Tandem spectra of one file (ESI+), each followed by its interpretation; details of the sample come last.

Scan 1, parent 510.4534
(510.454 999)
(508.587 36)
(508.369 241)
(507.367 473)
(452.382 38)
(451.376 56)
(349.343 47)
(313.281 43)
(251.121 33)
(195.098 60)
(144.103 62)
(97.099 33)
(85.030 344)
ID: Ion formula probably C31H60NO4+. It comes off at 9.5 min.

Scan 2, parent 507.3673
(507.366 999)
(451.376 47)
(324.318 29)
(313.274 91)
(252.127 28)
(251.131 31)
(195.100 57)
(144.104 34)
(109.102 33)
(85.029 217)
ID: Ion formula probably C28H52NaO6+. It comes off at 9.6 min.
Assigned peaks: 85.029 C4H5O2+; 109.102 C8H13+; 313.274 C19H37O3+ (loss of C9H15NaO3); 507.366 C28H52NaO6+ precursor

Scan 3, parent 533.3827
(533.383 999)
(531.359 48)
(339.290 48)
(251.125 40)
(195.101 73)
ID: [M+H]+ of C32H52O6; a weak lead is COc1cc(C=CC(=O)OCCCCCCCCCCCCCCCCCCCCCC(=O)O)ccc1O or something close to it. This scan alone may not settle the call. Confidence 0.60. It comes off at 9.7 min.
Ranked candidates for C32H52O6 [M+H]+: COc1cc(C=CC(=O)OCCCCCCCCCCCCCCCCCCCCCC(=O)O)ccc1O 60%; not listed 40%
Assigned peaks: 195.101 C11H15O3+; 251.125 C14H19O4+; 339.290 C21H39O3+ (loss of C11H14O3); 533.383 C32H53O6+ precursor

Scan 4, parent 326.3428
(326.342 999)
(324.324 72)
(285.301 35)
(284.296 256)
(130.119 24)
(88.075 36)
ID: C21H44NO+; most likely C21H43NO as [M+H]+. No structure assigned. Confidence 0.76. It comes off at 9.7 min.
Ranked candidates for C21H43NO [M+H]+: N-propyloctadecanamide, CCCCCCCCCCCCCCCCCC(=O)NCCC 33%; not listed 67%
Assigned peaks: 88.075 C4H10NO+; 284.296 C18H38NO+ (loss of C3H6); 326.342 C21H44NO+ precursor

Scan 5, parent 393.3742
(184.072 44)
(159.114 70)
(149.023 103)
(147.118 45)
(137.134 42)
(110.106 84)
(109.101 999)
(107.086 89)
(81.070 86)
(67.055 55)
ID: Ion formula probably C26H49O2+. This ion alone may not settle the call. Confidence 0.57. It comes off at 9.8 min.
Assigned peaks: 67.055 C5H7+; 81.070 C6H9+; 107.086 C8H11+; 109.101 C8H13+; 147.118 C11H15+

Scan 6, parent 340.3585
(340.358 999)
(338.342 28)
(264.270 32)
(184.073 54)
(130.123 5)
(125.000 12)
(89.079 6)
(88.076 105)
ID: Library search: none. No confident formula. By mass alone: 130.123 C7H16NO+, 88.076 C4H10NO+. It comes off at 10.0 min.

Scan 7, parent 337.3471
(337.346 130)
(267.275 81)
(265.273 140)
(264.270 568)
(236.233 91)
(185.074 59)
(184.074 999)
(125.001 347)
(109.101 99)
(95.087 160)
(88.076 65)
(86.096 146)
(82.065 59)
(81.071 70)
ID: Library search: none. No confident formula. By mass alone: 109.101 C8H13+, 88.076 C4H10NO+, 86.096 C5H12N+, 82.065 C5H8N+, 81.071 C6H9+. It comes off at 10.0 min.

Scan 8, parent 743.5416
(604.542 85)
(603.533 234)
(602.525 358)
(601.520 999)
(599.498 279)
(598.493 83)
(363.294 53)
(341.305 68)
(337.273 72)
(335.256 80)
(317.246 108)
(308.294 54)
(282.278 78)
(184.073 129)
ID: Ion formula probably C41H77NO8P+. What was isolated is the M+1 isotope of that ion. Confidence 0.77. It comes off at 10.1 min.

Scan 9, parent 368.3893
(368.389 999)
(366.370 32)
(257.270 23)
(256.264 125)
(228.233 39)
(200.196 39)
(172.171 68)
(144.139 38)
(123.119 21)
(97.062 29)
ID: [M+H]+ of C24H49NO; a weak lead is N-octylhexadecanamide, CCCCCCCCCCCCCCCC(=O)NCCCCCCCC or something close to it. It comes off at 10.3 min.

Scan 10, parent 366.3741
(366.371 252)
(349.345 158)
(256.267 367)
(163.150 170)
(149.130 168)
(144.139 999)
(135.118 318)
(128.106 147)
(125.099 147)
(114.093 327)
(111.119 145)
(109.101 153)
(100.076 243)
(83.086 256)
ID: Likely the lipid FA 24:1 amide (C24H47NO, [M+H]+). Confidence 0.71. It comes off at 10.3 min.
Assigned peaks: 83.086 C6H11+; 100.076 C5H10NO+; 109.101 C8H13+; 128.106 C7H14NO+; 144.139 C8H18NO+; 349.345 C24H45O+ (loss of NH3); 366.371 C24H48NO+ precursor

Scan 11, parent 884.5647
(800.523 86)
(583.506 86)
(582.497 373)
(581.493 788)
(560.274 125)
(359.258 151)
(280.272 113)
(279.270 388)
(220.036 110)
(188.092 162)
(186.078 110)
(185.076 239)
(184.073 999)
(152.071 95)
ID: C47H83NO12P+; most likely C47H82NO12P as [M+H]+. No structure assigned. This scan alone may not settle the call. Confidence 0.73. It comes off at 10.3 min.
Ranked candidates for C47H82NO12P [M+H]+: CCC=CCC=CCC=CCC=CCC=CCCCC(=O)OC(COC=CCCCCCCCCCCCCCC)COP(=O)(O)OCCNCC1(O)OCC(O)C(O)C1O (in silico) 12%; not listed 88%
Assigned peaks: 152.071 C8H10NO2+; 188.092 C8H14NO4+; 220.036 C7H11NO5P+; 279.270 C19H35O+; 359.258 C23H35O3+; 583.506 C39H67O3+

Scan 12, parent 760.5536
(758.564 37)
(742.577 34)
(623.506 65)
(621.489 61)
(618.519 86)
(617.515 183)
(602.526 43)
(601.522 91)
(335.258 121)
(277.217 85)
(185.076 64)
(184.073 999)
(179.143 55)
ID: A weak lead: PS O-35:2, C41H78NO9P, [M+H]+. This scan alone may not settle the call. Confidence 0.53. It comes off at 10.4 min.
Assigned peaks: 179.143 C12H19O+; 277.217 C18H29O2+; 335.258 C21H35O3+; 601.522 C39H69O4+ (loss of C2H10NO5P); 617.515 C39H69O5+ (loss of C2H10NO4P)

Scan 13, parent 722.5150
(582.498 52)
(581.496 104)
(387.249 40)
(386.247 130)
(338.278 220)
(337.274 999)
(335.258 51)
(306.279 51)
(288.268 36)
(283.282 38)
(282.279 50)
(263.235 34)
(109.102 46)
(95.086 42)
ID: A weak lead: PE O-36:6, C41H72NO7P, [M+H]+. Confidence 0.54. It comes off at 10.5 min.
Assigned peaks: 95.086 C7H11+; 109.102 C8H13+; 282.279 C18H36NO+; 306.279 C20H36NO+; 335.258 C21H35O3+; 337.274 C21H37O3+; 581.496 C39H65O3+ (loss of C2H8NO4P); 582.498 C35H69NO3P+ (loss of C6H4O4)

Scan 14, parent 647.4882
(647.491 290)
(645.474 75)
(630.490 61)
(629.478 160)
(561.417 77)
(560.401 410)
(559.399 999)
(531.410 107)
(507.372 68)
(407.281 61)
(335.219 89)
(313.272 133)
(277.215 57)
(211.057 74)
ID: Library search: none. No confident formula. Mass differences fit H2O to 629.478. It comes off at 10.6 min.

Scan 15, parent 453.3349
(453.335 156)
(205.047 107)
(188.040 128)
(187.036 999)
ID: Ion formula probably C28H46NaO3+. Confidence 0.58. It comes off at 10.7 min.
Ranked candidates for C28H46O3 [M+Na]+: Cc1c(O)cc2c(c1C=O)OC(C)(CCCC(C)CCCC(C)CCCC(C)C)CC2 11%; Cc1cc(O)c(C=O)c2c1OC(C)(CCCC(C)CCCC(C)CCCC(C)C)CC2 10%; CC(=O)c1c(O)ccc2c1OC(C)(CCCC(C)CCCC(C)CCCC(C)C)CC2 6%; CC(=O)c1cc2c(cc1O)OC(C)(CCCC(C)CCCC(C)CCCC(C)C)CC2 4%; not listed 69%
Assigned peaks: 187.036 C9H8NaO3+; 453.335 C28H46NaO3+ precursor

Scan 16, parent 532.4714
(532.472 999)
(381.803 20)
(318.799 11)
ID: Composition C32H63NNaO3+; not identified further. This ion alone may not settle the call. It comes off at 10.7 min.

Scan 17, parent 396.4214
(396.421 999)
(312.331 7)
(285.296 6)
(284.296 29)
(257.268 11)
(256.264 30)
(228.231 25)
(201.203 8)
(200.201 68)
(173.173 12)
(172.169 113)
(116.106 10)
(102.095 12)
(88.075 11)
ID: [M+H]+ of C26H53NO; a weak lead is N-octyloctadecanamide, CCCCCCCCCCCCCCCCCC(=O)NCCCCCCCC or something close to it. Class: Fatty Acyls. Confidence 0.52. It comes off at 10.8 min.
Ranked candidates for C26H53NO [M+H]+: N-octyloctadecanamide, CCCCCCCCCCCCCCCCCC(=O)NCCCCCCCC 13%; N-hexadecyldecanamide, CCCCCCCCCCCCCCCCNC(=O)CCCCCCCCC 12%; 16-methyl-N-octylheptadecanamide, CCCCCCCCNC(=O)CCCCCCCCCCCCCCC(C)C 7%; N,N-dioctyldecanamide, CCCCCCCCCC(=O)N(CCCCCCCC)CCCCCCCC 4%; not listed 64%
Assigned peaks: 88.075 C4H10NO+; 116.106 C6H14NO+; 172.169 C10H22NO+; 200.201 C12H26NO+ (loss of C14H28); 228.231 C14H30NO+ (loss of C12H24); 256.264 C16H34NO+ (loss of C10H20); 284.296 C18H38NO+ (loss of C8H16); 396.421 C26H54NO+ precursor

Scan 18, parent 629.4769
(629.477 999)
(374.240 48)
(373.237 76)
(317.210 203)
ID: Ion formula probably C37H66NaO6+. It comes off at 10.8 min.
Assigned peaks: 373.237 C21H34NaO4+; 629.477 C37H66NaO6+ precursor

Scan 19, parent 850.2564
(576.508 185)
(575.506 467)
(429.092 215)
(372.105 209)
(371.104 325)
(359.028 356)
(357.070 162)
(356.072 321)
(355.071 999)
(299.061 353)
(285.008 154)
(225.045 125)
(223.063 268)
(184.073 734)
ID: Likely siloxane background ion. This scan alone may not settle the call. Confidence 0.93. It comes off at 10.9 min.

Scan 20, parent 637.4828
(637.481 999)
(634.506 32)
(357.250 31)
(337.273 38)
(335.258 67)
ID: Ion formula probably C39H66NaO5+. It comes off at 11.2 min.
Assigned peaks: 335.258 C21H35O3+; 637.481 C39H66NaO5+ precursor

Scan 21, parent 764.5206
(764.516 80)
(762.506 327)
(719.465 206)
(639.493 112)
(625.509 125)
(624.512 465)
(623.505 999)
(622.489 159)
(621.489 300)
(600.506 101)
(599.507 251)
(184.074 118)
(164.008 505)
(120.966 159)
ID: Ion formula probably C43H75NO8P+. Confidence 0.84. It comes off at 11.7 min.
Assigned peaks: 600.506 C35H71NO4P+ (loss of C8H4O4); 623.505 C41H67O4+ (loss of C2H8NO4P); 624.512 C37H71NO4P+ (loss of C6H4O4); 719.465 C41H68O8P+ (loss of C2H7N); 764.516 C43H75NO8P+ precursor

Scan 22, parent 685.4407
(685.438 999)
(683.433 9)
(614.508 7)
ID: Composition C42H63NaO4P+; not identified further. This ion alone may not settle the call. It comes off at 11.7 min.

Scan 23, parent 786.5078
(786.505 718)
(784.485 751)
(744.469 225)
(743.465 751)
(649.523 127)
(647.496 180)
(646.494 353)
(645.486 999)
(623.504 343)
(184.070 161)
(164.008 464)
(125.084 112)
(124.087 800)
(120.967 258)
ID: Composition C43H74NNaO8P+; not identified further. Class: Glycerophospholipids. This scan alone may not settle the call. Confidence 0.96. It comes off at 11.7 min.
Assigned peaks: 120.967 C2H2O4P+; 164.008 C2H8NNaO4P+; 743.465 C41H69NaO8P+ (loss of C2H5N); 786.505 C43H74NNaO8P+ precursor

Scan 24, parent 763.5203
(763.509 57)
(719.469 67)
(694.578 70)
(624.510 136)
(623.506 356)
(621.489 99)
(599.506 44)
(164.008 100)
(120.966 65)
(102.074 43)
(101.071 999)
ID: Ion formula probably C42H77NaO8P+. This ion alone may not settle the call. Much of the strong signal is not assigned to this ion. It comes off at 11.7 min.

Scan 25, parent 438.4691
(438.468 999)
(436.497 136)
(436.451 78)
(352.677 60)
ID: Ion formula probably C29H60NO+. This scan alone may not settle the call. It comes off at 11.7 min.

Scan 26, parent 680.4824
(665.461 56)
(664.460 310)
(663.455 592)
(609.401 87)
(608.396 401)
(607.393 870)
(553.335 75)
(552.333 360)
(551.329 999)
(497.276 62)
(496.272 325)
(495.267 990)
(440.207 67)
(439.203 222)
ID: [M+NH4]+ of C42H63O4P, probably Tris(2,4-di-tert-butylphenyl)phosphate, CC(C)(C)c1ccc(OP(=O)(Oc2ccc(C(C)(C)C)cc2C(C)(C)C)Oc2ccc(C(C)(C)C)cc2C(C)(C)C)c(C(C)(C)C)c1. Class: Organic phosphoric acids and derivatives. Confidence 0.80. It comes off at 11.8 min.
Ranked candidates for C42H63O4P [M+NH4]+: Tris(2,4-di-tert-butylphenyl)phosphate, CC(C)(C)c1ccc(OP(=O)(Oc2ccc(C(C)(C)C)cc2C(C)(C)C)Oc2ccc(C(C)(C)C)cc2C(C)(C)C)c(C(C)(C)C)c1 80%; not listed 20%
Assigned peaks: 439.203 C26H32O4P+; 495.267 C30H40O4P+ (loss of C12H27N); 551.329 C34H48O4P+ (loss of C8H19N); 607.393 C38H56O4P+ (loss of C4H11N); 663.455 C42H64O4P+ (loss of NH3)

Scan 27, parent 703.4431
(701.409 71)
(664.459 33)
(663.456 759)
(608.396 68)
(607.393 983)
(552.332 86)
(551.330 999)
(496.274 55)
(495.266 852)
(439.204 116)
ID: Ion formula probably C42H65NaO5P+. Confidence 0.87. It comes off at 11.8 min.

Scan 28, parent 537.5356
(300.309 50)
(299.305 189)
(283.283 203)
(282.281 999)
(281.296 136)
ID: [M+H]+ of C34H68N2O2; a weak lead is N-[2-(hexadecanoylamino)ethyl]hexadecanamide, CCCCCCCCCCCCCCCC(=O)NCCNC(=O)CCCCCCCCCCCCCCC or something close to it. Class: Fatty Acyls. Confidence 0.68. It comes off at 11.9 min.
Ranked candidates for C34H68N2O2 [M+H]+: N-[2-(hexadecanoylamino)ethyl]hexadecanamide, CCCCCCCCCCCCCCCC(=O)NCCNC(=O)CCCCCCCCCCCCCCC 68%; not listed 32%
Assigned peaks: 281.296 C18H37N2+; 282.281 C18H36NO+; 299.305 C18H39N2O+

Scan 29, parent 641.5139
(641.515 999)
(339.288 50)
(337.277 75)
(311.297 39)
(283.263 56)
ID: Ion formula probably C41H69O5+. Confidence 0.78. It comes off at 12.1 min.
Assigned peaks: 283.263 C18H35O2+; 311.297 C20H39O2+; 339.288 C21H39O3+; 641.515 C41H69O5+ precursor

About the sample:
Source given for the study: food metagenome
MS platform: maXis
Preparation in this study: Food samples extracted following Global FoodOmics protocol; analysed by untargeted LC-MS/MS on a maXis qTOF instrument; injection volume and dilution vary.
Material: small trout 14
Dataset: GFOP - subsets - Qemistree
Accession: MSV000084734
